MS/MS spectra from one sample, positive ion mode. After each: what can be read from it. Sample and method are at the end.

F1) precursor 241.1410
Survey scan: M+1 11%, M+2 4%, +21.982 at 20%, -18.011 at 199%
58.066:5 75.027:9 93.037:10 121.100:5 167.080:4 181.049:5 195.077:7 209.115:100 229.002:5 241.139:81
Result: Neutral losses: CH4O to 209.115. RT = 6.2 min Energy setting: 40.

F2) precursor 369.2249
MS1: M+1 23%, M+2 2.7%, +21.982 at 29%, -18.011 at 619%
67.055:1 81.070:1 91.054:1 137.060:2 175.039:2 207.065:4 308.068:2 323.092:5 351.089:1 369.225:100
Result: Best ion formula, uncertain: C18H34NaO6+. Another ion of the same compound would help confirm this. RT = 6.2 min Energy setting: 40.

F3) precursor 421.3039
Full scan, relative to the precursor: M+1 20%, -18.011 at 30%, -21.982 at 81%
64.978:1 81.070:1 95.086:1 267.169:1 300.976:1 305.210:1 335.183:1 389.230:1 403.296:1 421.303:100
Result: Best ion formula, uncertain: C22H42N2NaO4+. Another ion of the same compound would help confirm this. Confidence 0.78. RT = 6.2 min Energy setting: 40.
Peaks: m/z 81.070 C6H9+ | m/z 95.086 C7H11+ | m/z 267.169 C12H24N2NaO3+ | m/z 305.210 C17H30NaO3+ | m/z 403.296 C22H40N2NaO3+ (loss of H2O) | m/z 421.303 C22H42N2NaO4+ (precursor)

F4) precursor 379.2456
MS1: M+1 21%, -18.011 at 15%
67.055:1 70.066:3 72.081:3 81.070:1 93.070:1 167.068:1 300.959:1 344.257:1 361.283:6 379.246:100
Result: Low-mass fragments fit 93.070 C7H9+, 81.070 C6H9+, 72.081 C4H10N+, 70.066 C4H8N+, 67.055 C5H7+. RT = 6.2 min Energy setting: 40.

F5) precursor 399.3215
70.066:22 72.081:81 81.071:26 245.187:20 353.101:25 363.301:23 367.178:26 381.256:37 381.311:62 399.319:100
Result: Best ion formula, uncertain: C22H43N2O4+. Confidence 0.80. The spectrum may be mixed. RT = 6.2 min Energy setting: 40.
Peaks: m/z 70.066 C4H8N+ | m/z 72.081 C4H10N+ | m/z 81.071 C6H9+ | m/z 245.187 C12H25N2O3+ | m/z 363.301 C22H39N2O2+ (loss of 2 H2O) | m/z 381.311 C22H41N2O3+ (loss of H2O) | m/z 399.319 C22H43N2O4+ (precursor)

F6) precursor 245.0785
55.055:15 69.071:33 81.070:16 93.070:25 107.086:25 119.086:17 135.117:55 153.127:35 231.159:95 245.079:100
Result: Best ion formula, uncertain: C12H14NaO4+. May be an in-source fragment. Confidence 0.59. The spectrum may be mixed. RT = 6.2 min Energy setting: 40.
Peaks: m/z 55.055 C4H7+ | m/z 69.071 C5H9+ | m/z 81.070 C6H9+ | m/z 93.070 C7H9+ | m/z 107.086 C8H11+ | m/z 119.086 C9H11+ | m/z 245.079 C12H14NaO4+ (precursor)

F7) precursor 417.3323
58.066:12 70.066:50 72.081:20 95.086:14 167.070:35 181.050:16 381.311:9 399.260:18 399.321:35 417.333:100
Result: Best ion formula, uncertain: C22H45N2O5+. Another ion of the same compound would help confirm this. Confidence 0.77. The spectrum may be mixed. RT = 6.2 min Energy setting: 40.
Peaks: m/z 58.066 C3H8N+ | m/z 70.066 C4H8N+ | m/z 72.081 C4H10N+ | m/z 95.086 C7H11+ | m/z 167.070 C9H11O3+ | m/z 181.050 C9H9O4+ | m/z 381.311 C22H41N2O3+ (loss of 2 H2O) | m/z 399.321 C22H43N2O4+ (loss of H2O) | m/z 417.333 C22H45N2O5+ (precursor)

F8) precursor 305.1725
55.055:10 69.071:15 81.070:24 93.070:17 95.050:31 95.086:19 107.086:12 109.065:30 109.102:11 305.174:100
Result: Likely formula C16H26O4 ([M+Na]+, ion C16H26NaO4+). Confidence 0.77. The spectrum may be mixed. RT = 6.2 min Energy setting: 40.
Peaks: m/z 55.055 C4H7+ | m/z 69.071 C5H9+ | m/z 81.070 C6H9+ | m/z 93.070 C7H9+ | m/z 95.050 C6H7O+ | m/z 95.086 C7H11+ | m/z 107.086 C8H11+ | m/z 109.065 C7H9O+ | m/z 109.102 C8H13+ | m/z 305.174 C16H26NaO4+ (precursor)

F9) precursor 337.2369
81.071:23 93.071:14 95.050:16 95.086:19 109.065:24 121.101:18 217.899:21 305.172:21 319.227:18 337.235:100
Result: Neutral losses: H2O to 319.227. Low-mass fragments fit 121.101 C9H13+, 109.065 C7H9O+, 95.086 C7H11+, 95.050 C6H7O+, 93.071 C7H9+, 81.071 C6H9+. The spectrum may be mixed. RT = 6.2 min Energy setting: 40.

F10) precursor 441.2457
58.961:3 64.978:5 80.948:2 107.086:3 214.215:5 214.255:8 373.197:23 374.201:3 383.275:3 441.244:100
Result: Low-mass fragments fit 107.086 C8H11+. The spectrum may be mixed. RT = 6.2 min Energy setting: 40.

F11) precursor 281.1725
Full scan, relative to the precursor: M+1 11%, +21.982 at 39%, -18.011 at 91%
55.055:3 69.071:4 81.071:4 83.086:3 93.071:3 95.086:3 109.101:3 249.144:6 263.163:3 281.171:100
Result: Neutral losses: H2O to 263.163. Low-mass fragments fit 109.101 C8H13+, 95.086 C7H11+, 83.086 C6H11+, 81.071 C6H9+, 69.071 C5H9+, 55.055 C4H7+. RT = 6.2 min Energy setting: 40.

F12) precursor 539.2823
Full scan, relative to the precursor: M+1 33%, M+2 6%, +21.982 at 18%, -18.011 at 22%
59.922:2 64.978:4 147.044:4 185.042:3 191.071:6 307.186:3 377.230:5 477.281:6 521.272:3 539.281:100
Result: Neutral losses: H2O to 521.272, C6H10O5 to 377.230. RT = 6.2 min Energy setting: 40.

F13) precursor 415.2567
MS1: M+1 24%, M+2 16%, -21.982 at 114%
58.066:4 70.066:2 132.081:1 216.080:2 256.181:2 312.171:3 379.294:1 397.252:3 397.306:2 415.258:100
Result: Likely formula C22H36N2O4 ([M+Na]+, ion C22H36N2NaO4+). Another ion of the same compound would help confirm this. Confidence 0.79. RT = 6.3 min Energy setting: 40.
Peaks: m/z 58.066 C3H8N+ | m/z 70.066 C4H8N+ | m/z 132.081 C9H10N+ | m/z 256.181 C16H25NaO+• | m/z 312.171 C18H25NaO3+• | m/z 415.258 C22H36N2NaO4+ (precursor)

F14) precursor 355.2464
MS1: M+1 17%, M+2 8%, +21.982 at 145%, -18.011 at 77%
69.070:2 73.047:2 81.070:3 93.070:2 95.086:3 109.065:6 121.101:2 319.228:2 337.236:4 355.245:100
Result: Neutral losses: H2O to 337.236. Low-mass fragments fit 121.101 C9H13+, 109.065 C7H9O+, 95.086 C7H11+, 93.070 C7H9+, 81.070 C6H9+, 69.070 C5H9+. RT = 6.3 min Energy setting: 40.

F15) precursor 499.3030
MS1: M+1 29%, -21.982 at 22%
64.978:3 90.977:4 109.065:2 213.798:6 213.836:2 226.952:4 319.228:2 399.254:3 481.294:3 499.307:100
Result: Neutral losses: H2O to 481.294. Low-mass fragments fit 109.065 C7H9O+. RT = 6.3 min Energy setting: 40.

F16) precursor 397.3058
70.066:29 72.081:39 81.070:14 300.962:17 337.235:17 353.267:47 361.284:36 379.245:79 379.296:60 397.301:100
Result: Best ion formula, uncertain: C22H41N2O4+. Confidence 0.51. The spectrum may be mixed. RT = 6.2 min Energy setting: 40.
Peaks: m/z 70.066 C4H8N+ | m/z 72.081 C4H10N+ | m/z 81.070 C6H9+ | m/z 361.284 C22H37N2O2+ (loss of 2 H2O) | m/z 379.296 C22H39N2O3+ (loss of H2O)

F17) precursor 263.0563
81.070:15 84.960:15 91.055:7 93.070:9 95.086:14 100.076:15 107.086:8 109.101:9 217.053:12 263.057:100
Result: Low-mass fragments fit 107.086 C8H11+, 100.076 C5H10NO+, 93.070 C7H9+, 91.055 C7H7+. The spectrum may be mixed. RT = 6.2 min Energy setting: 40.

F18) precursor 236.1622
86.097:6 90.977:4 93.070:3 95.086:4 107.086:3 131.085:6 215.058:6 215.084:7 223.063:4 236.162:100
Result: Low-mass fragments fit 95.086 C7H11+, 86.097 C5H12N+. The spectrum may be mixed. RT = 6.2 min Energy setting: 40.

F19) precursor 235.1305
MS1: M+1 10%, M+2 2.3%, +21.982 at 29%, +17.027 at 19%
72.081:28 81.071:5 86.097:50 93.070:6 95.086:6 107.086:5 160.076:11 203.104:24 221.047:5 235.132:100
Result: Neutral losses: CH4O to 203.104. Low-mass fragments fit 107.086 C8H11+, 95.086 C7H11+, 93.070 C7H9+, 86.097 C5H12N+, 81.071 C6H9+, 72.081 C4H10N+. RT = 6.2 min Energy setting: 40.

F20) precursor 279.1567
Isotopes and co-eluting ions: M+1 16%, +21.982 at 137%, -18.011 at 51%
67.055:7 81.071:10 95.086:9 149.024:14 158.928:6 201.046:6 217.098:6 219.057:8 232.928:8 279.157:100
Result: Best ion formula, uncertain: C14H24NaO4+. The call may need more than this one scan. RT = 6.3 min Energy setting: 40.

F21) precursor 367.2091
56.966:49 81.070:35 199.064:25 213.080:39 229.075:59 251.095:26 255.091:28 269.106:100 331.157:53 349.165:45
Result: Low-mass fragments fit 81.070 C6H9+. The spectrum may be mixed. RT = 6.2 min Energy setting: 40.

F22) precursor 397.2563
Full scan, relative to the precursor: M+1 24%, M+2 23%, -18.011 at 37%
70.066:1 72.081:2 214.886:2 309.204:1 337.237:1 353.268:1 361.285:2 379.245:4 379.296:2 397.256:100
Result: Neutral losses: CO2 to 353.268, C2H4O2 to 337.237. Low-mass fragments fit 72.081 C4H10N+, 70.066 C4H8N+. RT = 6.2 min Energy setting: 40.

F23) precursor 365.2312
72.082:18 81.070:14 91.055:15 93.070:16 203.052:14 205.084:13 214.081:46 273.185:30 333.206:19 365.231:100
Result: Neutral losses: CH4O to 333.206. Low-mass fragments fit 93.070 C7H9+, 91.055 C7H7+, 81.070 C6H9+, 72.082 C4H10N+. The spectrum may be mixed. RT = 6.2 min Energy setting: 40.

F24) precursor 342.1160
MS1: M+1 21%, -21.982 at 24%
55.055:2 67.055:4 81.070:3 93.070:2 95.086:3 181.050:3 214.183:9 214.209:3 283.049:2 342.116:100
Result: Low-mass fragments fit 95.086 C7H11+, 93.070 C7H9+, 81.070 C6H9+, 67.055 C5H7+, 55.055 C4H7+. RT = 6.2 min Energy setting: 40.

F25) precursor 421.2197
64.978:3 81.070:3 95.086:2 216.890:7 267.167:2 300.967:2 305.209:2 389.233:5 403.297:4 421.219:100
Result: Best ion formula, uncertain: C21H34NaO7+. Another ion of the same compound would help confirm this. The spectrum may be mixed. RT = 6.2 min Energy setting: 40.

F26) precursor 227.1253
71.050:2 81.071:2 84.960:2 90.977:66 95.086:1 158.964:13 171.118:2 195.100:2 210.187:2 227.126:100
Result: Best ion formula, uncertain: C10H20NaO4+. A better scan would help confirm this. The spectrum may be mixed. RT = 6.2 min Energy setting: 40.

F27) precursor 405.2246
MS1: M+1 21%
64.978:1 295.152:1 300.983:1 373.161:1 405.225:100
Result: Best ion formula, uncertain: C21H34NaO6+. A better scan would help confirm this. RT = 6.2 min Energy setting: 40.

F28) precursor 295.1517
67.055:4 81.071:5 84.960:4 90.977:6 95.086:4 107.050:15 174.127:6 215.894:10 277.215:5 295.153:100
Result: Likely formula C14H24O5 ([M+Na]+, ion C14H24NaO5+). Confidence 0.89. The spectrum may be mixed. RT = 6.2 min Energy setting: 40.
Peaks: m/z 67.055 C5H7+ | m/z 81.071 C6H9+ | m/z 95.086 C7H11+ | m/z 107.050 C7H7O+ | m/z 295.153 C14H24NaO5+ (precursor)

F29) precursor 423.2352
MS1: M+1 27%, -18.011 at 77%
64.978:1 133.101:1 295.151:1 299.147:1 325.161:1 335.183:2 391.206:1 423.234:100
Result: Best ion formula, uncertain: C21H36NaO7+. RT = 6.2 min Energy setting: 40.

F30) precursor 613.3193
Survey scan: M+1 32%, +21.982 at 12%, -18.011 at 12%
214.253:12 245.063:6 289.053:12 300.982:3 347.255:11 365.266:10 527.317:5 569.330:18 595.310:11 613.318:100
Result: Likely formula C29H50O12 ([M+Na]+, ion C29H50NaO12+). Confidence 0.78. RT = 6.2 min Energy setting: 40.
Peaks: m/z 245.063 C8H14NaO7+ | m/z 289.053 C9H14NaO9+ | m/z 365.266 C20H38NaO4+ | m/z 569.330 C28H50NaO10+ (loss of CO2) | m/z 595.310 C29H48NaO11+ (loss of H2O) | m/z 613.318 C29H50NaO12+ (precursor)

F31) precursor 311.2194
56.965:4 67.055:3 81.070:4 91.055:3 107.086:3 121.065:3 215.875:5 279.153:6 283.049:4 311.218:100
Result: Low-mass fragments fit 107.086 C8H11+, 91.055 C7H7+, 81.070 C6H9+, 67.055 C5H7+. The spectrum may be mixed. RT = 6.2 min Energy setting: 40.

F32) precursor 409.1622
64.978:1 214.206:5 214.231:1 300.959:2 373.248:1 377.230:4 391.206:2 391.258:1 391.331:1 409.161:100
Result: Unassigned. The spectrum may be mixed. RT = 6.2 min Energy setting: 40.

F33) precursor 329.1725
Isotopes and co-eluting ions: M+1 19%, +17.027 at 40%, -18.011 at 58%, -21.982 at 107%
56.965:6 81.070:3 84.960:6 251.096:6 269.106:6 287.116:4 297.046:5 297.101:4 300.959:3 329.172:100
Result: Low-mass fragments fit 81.070 C6H9+. RT = 6.2 min Energy setting: 40.

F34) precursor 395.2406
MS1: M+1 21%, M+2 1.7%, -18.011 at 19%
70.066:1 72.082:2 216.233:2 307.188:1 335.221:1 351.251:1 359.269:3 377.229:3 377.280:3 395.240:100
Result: Neutral losses: CO2 to 351.251, C2H4O2 to 335.221. Low-mass fragments fit 72.082 C4H10N+, 70.066 C4H8N+. RT = 6.2 min Energy setting: 40.

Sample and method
Source: Triticum aestivum
Acquired on: Thermo Q Exactive HF-X Orbitrap
Method: positive polarity, C18
Material: grain
Extract: 80% methanol
Strain: Zhoumai 22
Sample: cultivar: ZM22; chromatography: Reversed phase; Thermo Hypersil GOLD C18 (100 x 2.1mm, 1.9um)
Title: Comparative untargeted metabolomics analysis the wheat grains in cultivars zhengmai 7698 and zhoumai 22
